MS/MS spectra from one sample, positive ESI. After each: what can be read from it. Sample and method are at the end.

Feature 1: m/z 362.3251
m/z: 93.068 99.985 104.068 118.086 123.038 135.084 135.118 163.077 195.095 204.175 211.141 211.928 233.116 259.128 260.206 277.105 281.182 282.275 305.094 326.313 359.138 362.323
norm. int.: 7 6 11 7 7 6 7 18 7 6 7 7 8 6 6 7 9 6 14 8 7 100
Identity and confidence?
Tentative composition C20H44NO4+. A better scan would help confirm this. Eluted at 5.4 min.

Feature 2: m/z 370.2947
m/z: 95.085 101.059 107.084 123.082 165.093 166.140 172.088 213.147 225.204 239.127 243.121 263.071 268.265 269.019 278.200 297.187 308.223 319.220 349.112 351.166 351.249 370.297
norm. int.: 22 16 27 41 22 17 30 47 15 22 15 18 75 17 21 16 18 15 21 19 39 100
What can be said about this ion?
Tentative composition C21H40NO4+. Eluted at 5.4 min.

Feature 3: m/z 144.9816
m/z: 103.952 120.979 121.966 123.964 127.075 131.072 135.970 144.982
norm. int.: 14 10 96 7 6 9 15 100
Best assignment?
Reads as inorganic or metal-containing ion. Estimated probability 0.80. Eluted at 5.4 min.

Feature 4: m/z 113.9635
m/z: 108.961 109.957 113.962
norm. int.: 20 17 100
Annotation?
Reads as inorganic or metal-containing ion. Estimated probability 0.80. Eluted at 5.4 min.

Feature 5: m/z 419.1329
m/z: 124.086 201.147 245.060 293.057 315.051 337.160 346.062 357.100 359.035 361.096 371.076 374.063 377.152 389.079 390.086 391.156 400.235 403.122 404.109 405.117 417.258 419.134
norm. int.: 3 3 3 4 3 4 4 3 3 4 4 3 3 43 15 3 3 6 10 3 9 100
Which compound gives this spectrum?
Ion C21H23O9+, likely [M+H]+ of C21H22O9; structure open. Eluted at 5.4 min.

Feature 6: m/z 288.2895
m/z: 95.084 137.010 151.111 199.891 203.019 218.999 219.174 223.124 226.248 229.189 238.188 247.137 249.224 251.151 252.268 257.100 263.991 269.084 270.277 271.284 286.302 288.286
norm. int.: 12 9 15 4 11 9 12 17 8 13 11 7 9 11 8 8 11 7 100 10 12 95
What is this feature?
Formula candidates: C17H38NO2+ (score 0.64, explains 28%). If right, neutral C17H37NO2, [M+H]+. Under C17H38NO2+: assigned ions: 270.277 C17H36NO+, 252.268 C17H34N+, 95.084 C7H11+. Eluted at 5.4 min.

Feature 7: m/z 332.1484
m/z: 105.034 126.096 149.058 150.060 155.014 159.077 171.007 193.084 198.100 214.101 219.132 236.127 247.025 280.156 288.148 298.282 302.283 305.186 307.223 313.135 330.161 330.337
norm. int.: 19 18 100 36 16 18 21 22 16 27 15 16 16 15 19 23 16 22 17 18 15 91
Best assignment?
Tentative composition C18H22NO5+. Some main peaks are unassigned, so the spectrum may be mixed. Eluted at 5.5 min.

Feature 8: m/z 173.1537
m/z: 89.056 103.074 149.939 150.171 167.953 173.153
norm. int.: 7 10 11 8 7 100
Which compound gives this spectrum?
Ion C10H21O2+, likely [M+H]+ of C10H20O2; structure open. Eluted at 5.5 min.

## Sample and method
Species: Homo sapiens
MS platform: maXis
Study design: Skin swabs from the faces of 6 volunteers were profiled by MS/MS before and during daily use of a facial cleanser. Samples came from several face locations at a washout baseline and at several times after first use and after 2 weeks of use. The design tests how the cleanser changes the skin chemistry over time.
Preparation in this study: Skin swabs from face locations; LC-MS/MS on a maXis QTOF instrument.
Time: end of washout, week 4
Material: facial skin swab
Treatment: no cleanser (washout, water only)
Title: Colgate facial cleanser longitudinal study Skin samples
Tags: Facial cleanser, skin, temporal
Accession: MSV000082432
